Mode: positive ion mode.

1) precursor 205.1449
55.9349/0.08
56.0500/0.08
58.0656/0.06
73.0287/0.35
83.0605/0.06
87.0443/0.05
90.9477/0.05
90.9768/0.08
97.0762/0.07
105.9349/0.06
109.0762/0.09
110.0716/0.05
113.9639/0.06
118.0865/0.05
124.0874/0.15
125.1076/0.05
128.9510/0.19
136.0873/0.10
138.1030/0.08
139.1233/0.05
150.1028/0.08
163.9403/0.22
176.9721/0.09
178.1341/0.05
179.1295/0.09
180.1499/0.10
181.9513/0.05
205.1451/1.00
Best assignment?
Precursor loses HCN to 178.1341. Small ions: 138.1030 C7H12N3+, 136.0873 C7H10N3+, 124.0874 C6H10N3+, 109.0762 C6H9N2+, 73.0287 C3H5O2+. RT = 1.5 min

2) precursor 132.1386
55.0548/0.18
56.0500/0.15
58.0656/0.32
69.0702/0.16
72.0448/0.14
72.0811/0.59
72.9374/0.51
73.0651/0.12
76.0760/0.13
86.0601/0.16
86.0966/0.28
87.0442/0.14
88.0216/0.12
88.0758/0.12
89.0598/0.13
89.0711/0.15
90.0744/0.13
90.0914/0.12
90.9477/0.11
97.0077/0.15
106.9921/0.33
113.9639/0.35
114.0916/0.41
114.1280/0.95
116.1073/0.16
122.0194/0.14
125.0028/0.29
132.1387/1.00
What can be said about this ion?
Precursor loses H2O to 114.1280, C3H6 to 90.0914, C2H6O to 86.0966, C4H8 to 76.0760. Fragments: 116.1073 C6H14NO+, 114.1280 C7H16N+, 86.0966 C5H12N+, 72.0811 C4H10N+, 58.0656 C3H8N+, 55.0548 C4H7+. C7H18NO+; most likely C7H17NO as [M+H]+. No structure assigned. Estimated probability 0.85. RT = 1.3 min

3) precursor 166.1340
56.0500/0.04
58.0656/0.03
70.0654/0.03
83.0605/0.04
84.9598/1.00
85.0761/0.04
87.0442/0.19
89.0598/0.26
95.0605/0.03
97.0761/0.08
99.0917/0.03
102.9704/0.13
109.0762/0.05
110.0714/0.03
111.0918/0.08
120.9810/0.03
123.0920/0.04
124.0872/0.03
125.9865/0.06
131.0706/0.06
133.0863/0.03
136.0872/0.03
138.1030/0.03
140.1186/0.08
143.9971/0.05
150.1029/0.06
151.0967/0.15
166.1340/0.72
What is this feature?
Best ion formula, uncertain: C9H16N3+. The call may need more than this one scan. Much of the strong signal is not assigned to this ion. RT = 1.4 min

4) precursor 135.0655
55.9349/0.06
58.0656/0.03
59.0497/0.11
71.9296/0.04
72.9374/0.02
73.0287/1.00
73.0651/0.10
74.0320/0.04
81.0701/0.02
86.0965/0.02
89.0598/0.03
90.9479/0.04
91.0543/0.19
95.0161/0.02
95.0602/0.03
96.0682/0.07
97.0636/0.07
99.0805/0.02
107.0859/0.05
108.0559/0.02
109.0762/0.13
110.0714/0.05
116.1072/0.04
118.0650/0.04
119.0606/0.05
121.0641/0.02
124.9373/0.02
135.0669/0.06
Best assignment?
Main product ions: 73.0651 C4H9O+, 73.0287 C3H5O2+, 59.0497 C3H7O+. C5H11O4+; most likely C5H10O4 as [M+H]+. No structure assigned. Estimated probability 0.89. RT = 1.3 min

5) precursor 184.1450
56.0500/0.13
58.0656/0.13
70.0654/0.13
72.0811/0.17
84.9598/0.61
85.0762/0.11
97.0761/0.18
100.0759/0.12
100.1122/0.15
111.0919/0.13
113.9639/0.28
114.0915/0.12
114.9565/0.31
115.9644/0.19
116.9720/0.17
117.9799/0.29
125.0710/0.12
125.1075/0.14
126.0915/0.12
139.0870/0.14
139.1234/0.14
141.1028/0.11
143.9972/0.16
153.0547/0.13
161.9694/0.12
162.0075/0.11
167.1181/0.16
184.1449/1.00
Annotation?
Precursor loses NH3 to 167.1181, CH3NO to 139.1234, C2H7N to 139.0870, C3H9N to 125.0710. Small ions: 167.1181 C9H15N2O+, 125.1075 C7H13N2+, 100.1122 C6H14N+, 97.0761 C5H9N2+, 72.0811 C4H10N+. RT = 1.4 min

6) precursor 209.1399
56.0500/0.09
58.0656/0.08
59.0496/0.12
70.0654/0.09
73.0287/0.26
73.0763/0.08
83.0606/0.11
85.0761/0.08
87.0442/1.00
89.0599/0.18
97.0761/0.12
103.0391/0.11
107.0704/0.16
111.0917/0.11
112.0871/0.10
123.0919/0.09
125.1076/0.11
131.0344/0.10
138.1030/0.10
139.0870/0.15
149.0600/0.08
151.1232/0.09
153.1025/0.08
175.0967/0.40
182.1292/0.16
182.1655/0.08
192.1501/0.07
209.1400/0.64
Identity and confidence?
Precursor loses HCN to 182.1292. Small ions: 139.0870 C7H11N2O+, 107.0704 C4H11O3+, 97.0761 C5H9N2+, 89.0599 C4H9O2+, 59.0496 C3H7O+. RT = 1.6 min

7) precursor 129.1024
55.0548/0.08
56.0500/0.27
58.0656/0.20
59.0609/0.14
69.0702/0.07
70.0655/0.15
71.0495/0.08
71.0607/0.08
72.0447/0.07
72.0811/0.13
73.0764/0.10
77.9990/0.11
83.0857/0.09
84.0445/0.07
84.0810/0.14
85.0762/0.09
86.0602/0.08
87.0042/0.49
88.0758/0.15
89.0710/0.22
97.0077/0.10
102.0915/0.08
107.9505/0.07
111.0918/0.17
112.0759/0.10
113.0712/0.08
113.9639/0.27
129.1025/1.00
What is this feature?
Precursor loses NH3 to 112.0759, H2O to 111.0918, HCN to 102.0915, CH3NO to 84.0810. Ion formula C6H13N2O+; adduct and structure open. Estimated probability 0.99. RT = 1.5 min

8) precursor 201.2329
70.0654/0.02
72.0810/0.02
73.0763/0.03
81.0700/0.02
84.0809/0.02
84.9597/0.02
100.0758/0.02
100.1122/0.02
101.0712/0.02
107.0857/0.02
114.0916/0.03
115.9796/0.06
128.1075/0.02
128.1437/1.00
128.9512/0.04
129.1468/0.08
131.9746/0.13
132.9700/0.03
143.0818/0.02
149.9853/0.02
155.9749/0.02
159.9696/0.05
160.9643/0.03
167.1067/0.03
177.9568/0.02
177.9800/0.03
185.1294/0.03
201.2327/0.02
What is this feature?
Best ion formula, uncertain: C12H29N2+. Estimated probability 0.51. RT = 1.2 min

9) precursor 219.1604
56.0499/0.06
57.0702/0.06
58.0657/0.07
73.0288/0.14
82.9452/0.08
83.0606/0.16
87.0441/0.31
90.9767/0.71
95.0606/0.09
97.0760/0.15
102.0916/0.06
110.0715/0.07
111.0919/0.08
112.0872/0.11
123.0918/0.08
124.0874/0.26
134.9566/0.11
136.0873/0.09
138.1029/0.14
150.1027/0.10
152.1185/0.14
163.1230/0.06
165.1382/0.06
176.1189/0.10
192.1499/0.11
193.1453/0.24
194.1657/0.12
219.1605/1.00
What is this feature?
Precursor loses HCN to 192.1499. Small ions: 138.1029 C7H12N3+, 124.0874 C6H10N3+, 97.0760 C5H9N2+, 87.0441 C4H7O2+, 83.0606 C4H7N2+. RT = 1.1 min

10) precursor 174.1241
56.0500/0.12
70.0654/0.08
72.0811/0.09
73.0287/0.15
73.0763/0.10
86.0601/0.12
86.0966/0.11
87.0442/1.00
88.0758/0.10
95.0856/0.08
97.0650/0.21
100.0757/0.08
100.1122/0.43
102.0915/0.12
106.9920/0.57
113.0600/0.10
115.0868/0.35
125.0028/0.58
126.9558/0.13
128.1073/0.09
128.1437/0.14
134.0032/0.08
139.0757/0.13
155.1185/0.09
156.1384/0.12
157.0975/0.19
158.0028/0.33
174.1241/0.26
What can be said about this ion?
Precursor loses NH3 to 157.0975. Fragments: 115.0868 C5H11N2O+, 100.1122 C6H14N+, 97.0650 C6H9O+, 87.0442 C4H7O2+. Best ion formula, uncertain: C7H16N3O2+. Estimated probability 0.73. RT = 1.3 min

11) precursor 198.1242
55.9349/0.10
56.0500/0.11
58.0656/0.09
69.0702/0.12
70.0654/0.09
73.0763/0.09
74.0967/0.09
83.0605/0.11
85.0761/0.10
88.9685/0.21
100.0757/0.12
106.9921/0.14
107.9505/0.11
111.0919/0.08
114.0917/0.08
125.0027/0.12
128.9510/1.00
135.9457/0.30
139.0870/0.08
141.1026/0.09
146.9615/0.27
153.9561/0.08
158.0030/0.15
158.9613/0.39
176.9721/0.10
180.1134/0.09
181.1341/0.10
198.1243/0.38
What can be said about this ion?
Small ions: 100.0757 C5H10NO+, 85.0761 C4H9N2+, 83.0605 C4H7N2+, 69.0702 C5H9+, 56.0500 C3H6N+. RT = 1.4 min

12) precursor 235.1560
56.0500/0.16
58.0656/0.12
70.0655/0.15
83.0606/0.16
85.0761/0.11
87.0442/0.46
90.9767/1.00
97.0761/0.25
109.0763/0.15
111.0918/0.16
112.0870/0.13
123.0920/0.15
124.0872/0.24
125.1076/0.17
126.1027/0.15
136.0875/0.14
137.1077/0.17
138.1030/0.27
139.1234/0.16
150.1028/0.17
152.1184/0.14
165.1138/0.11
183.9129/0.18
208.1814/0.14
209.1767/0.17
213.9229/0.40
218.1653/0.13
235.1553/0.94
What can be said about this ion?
Small ions: 138.1030 C7H12N3+, 137.1077 C8H13N2+, 124.0872 C6H10N3+, 97.0761 C5H9N2+, 87.0442 C4H7O2+. RT = 1.2 min

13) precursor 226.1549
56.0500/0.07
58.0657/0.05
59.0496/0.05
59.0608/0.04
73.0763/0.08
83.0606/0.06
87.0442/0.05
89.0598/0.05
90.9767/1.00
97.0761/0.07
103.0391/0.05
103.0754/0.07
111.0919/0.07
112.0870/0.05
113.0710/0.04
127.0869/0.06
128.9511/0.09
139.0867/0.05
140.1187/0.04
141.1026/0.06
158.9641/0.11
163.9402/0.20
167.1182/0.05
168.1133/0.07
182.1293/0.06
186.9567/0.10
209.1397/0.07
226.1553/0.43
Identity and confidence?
Best ion formula, uncertain: C11H20N3O2+. The call may need more than this one scan. Much of the strong signal is not assigned to this ion. RT = 1.3 min

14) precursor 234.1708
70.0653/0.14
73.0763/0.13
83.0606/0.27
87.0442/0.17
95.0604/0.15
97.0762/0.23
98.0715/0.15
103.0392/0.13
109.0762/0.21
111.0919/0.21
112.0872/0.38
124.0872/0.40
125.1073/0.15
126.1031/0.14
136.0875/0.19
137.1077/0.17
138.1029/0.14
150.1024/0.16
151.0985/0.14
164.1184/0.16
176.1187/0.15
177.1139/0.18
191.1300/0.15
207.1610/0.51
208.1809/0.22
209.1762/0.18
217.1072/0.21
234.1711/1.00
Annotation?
Precursor loses HCN to 207.1610. Small ions: 124.0872 C6H10N3+, 112.0872 C5H10N3+, 109.0762 C6H9N2+, 97.0762 C5H9N2+, 83.0606 C4H7N2+. Formula candidates: C12H20N5+, score 0.22. RT = 1.4 min

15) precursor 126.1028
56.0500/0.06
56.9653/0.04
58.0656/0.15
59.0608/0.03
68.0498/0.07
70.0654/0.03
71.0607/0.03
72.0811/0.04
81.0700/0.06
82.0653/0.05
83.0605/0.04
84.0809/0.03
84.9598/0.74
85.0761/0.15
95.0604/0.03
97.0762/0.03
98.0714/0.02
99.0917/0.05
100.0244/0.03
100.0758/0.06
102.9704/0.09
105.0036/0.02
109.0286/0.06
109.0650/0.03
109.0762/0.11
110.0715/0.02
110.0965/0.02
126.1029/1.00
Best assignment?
Precursor loses NH3 to 109.0762. C6H12N3+; most likely C6H11N3 as [M+H]+. No structure assigned. RT = 1.1 min

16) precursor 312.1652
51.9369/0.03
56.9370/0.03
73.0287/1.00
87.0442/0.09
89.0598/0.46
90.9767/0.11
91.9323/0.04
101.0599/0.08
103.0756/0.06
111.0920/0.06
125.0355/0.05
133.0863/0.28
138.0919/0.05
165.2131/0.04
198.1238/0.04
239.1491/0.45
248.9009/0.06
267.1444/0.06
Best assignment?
Fragments: 239.1491 C10H23O6+, 89.0598 C4H9O2+, 73.0287 C3H5O2+. C12H26NO8+; most likely C12H22O8 as [M+NH4]+. No structure assigned. Class: Carboxylic acids and derivatives. Estimated probability 0.73. RT = 1.1 min.
Candidates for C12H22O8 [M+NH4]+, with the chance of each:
- O=COCCOCCOCCOCCOCCOC=O (in silico) 0.18
- other 0.82

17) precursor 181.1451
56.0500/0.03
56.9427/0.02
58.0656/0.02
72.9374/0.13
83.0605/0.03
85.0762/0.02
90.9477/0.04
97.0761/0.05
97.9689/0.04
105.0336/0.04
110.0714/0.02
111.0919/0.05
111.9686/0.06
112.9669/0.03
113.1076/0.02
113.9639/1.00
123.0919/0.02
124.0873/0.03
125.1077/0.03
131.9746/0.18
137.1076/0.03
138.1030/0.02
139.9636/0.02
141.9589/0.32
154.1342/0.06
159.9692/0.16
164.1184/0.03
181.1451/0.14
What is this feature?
Best ion formula, uncertain: C9H17N4+. The call may need more than this one scan. Much of the strong signal is not assigned to this ion. RT = 1.5 min

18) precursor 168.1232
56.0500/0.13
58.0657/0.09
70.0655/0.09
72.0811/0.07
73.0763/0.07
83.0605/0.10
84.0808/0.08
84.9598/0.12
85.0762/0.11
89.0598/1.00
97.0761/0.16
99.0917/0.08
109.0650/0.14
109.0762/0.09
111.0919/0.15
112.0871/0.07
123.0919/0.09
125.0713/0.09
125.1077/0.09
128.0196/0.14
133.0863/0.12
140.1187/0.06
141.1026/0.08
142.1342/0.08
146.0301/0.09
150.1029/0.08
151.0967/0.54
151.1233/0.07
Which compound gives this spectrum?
Precursor loses NH3 to 151.0967, H2O + NH3 to 133.0863. Small ions: 151.0967 C6H15O4+, 111.0919 C6H11N2+, 97.0761 C5H9N2+, 85.0762 C4H9N2+, 83.0605 C4H7N2+. RT = 1.5 min

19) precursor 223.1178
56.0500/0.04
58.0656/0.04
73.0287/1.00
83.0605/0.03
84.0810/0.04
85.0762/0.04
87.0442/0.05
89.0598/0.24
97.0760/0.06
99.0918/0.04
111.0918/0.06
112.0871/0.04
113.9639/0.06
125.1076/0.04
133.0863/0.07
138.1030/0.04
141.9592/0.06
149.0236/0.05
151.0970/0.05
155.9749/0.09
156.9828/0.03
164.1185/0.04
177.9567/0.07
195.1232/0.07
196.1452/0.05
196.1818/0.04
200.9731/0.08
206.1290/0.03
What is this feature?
Fragment formulas: 195.1232 C8H19O5+, 89.0598 C4H9O2+, 73.0287 C3H5O2+. C9H19O6+; most likely C9H18O6 as [M+H]+. No structure assigned. Estimated probability 0.82. RT = 1.4 min

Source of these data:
Mass spectrometer: Q Exactive
Study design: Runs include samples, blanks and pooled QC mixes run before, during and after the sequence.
Method: start of sequence
Run type: pooled QC
Dataset: Laboratory UC Berkeley Metabolomics
Tags: metabolomics, LC/MS
MassIVE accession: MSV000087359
